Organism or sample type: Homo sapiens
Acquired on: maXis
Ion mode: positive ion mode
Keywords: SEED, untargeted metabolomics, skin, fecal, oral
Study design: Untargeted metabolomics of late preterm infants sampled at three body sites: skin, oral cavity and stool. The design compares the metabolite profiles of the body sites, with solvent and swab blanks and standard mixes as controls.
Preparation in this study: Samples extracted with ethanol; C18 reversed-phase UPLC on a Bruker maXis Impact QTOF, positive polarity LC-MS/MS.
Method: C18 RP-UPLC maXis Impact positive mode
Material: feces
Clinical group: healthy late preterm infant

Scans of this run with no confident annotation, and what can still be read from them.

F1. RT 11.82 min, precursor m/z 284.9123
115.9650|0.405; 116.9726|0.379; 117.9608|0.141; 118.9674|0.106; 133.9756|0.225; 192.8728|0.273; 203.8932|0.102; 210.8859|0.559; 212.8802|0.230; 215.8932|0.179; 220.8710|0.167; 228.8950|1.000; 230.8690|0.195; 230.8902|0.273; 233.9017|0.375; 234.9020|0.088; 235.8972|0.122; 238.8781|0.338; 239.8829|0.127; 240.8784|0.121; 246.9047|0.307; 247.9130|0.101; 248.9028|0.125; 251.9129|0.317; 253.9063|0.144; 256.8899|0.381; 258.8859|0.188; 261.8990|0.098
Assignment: Reads as inorganic or metal-containing ion. (p = 0.80)

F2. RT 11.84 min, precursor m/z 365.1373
105.0342|0.032 C7H5O+; 243.0997|0.100 C13H16NaO3+; 363.1815|0.027; 365.1372|1.000 precursor
Assignment: Tentative composition C20H22NaO5+. (p = 0.72)

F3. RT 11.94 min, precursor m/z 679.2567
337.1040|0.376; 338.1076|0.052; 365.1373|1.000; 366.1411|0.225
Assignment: Formula candidates: C40H39O10+, score 0.14. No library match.

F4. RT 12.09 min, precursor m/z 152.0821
80.0500|0.209 C5H6N+; 83.0615|0.201 C4H7N2+; 95.0542|0.158; 96.0815|0.160 C6H10N+; 105.0456|0.141 C6H5N2+; 109.0748|0.317 C6H9N2+; 110.0722|1.000 C5H8N3+; 111.0905|0.144; 122.0816|0.134; 123.0983|0.223; 124.0880|0.497 C6H10N3+; 125.1069|0.319; 135.0928|0.202; 136.0977|0.408
Assignment: Likely formula C7H9N3O ([M+H]+, ion C7H10N3O+). (p = 0.88).
Chance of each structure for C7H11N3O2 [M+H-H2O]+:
1-Methyl-L-histidine, Cn1cnc(CC(N)C(=O)O)c1, p=0.17
other, p=0.83

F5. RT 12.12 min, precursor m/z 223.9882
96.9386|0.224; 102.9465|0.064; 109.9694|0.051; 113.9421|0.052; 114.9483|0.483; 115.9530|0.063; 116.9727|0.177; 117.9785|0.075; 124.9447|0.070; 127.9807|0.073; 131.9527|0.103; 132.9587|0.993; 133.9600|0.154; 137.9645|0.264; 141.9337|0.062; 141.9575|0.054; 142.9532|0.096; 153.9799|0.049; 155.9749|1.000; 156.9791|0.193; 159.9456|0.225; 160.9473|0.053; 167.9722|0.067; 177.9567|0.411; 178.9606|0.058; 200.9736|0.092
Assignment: Reads as inorganic or metal-containing ion. (p = 0.80)

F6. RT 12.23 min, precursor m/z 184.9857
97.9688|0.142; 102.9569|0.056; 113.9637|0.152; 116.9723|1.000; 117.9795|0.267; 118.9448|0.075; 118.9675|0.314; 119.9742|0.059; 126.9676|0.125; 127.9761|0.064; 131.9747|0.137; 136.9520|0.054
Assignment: Reads as inorganic or metal-containing ion. (p = 0.80)

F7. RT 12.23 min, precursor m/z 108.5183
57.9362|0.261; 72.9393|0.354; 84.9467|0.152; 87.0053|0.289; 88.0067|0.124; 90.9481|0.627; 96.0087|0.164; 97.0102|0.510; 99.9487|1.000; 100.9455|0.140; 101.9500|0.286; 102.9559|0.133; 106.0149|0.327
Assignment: Reads as inorganic or metal-containing ion. A better scan would help confirm this. (p = 0.78)

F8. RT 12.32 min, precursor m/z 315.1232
84.9607|0.062; 105.0337|0.415 C7H5O+; 149.0603|1.000 C9H9O2+; 150.0639|0.103; 174.8991|0.108; 192.9105|0.139; 210.9211|0.078; 220.9063|0.062; 228.9343|0.045; 248.8999|0.057; 266.9081|0.092
Assignment: [M+H]+ of C18H18O5; best candidate, uncertain: Diethylene glycol dibenzoate, O=C(OCCOCCOC(=O)c1ccccc1)c1ccccc1. (p = 0.70).
Chance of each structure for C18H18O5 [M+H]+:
Diethylene glycol dibenzoate, O=C(OCCOCCOC(=O)c1ccccc1)c1ccccc1, p=0.70
other, p=0.30

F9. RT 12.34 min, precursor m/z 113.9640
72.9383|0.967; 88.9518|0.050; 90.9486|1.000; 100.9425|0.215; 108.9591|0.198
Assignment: Reads as inorganic or metal-containing ion. (p = 0.80)

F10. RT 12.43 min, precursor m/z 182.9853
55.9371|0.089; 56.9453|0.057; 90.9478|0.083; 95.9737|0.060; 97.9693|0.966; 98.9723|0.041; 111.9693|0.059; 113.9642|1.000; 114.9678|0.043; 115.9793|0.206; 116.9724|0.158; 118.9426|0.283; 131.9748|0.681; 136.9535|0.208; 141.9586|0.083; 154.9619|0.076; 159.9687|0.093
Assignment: Reads as inorganic or metal-containing ion. (p = 0.80)

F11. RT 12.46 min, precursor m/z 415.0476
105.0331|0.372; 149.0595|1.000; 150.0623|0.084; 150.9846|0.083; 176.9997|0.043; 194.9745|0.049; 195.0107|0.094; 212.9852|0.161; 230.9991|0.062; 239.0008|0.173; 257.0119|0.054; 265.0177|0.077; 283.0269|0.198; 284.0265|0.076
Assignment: Formula: undetermined. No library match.

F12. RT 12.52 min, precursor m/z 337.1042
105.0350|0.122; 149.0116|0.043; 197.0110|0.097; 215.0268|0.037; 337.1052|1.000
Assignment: Tentative composition C18H18NaO5+. A better scan would help confirm this.
